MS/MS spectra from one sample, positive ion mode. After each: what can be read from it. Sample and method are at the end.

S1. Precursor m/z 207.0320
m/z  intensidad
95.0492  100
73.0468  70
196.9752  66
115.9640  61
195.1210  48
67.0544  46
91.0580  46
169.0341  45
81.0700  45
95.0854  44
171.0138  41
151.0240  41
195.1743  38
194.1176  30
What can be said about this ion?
Low-mass fragments fit 95.0492 C6H7O+, 81.0700 C6H9+, 67.0544 C5H7+.

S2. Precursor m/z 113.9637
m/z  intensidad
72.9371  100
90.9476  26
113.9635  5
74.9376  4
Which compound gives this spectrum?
Likely inorganic or metal-containing ion.

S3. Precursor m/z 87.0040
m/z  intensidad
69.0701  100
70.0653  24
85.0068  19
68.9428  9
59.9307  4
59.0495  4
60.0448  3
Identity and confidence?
No annotation.
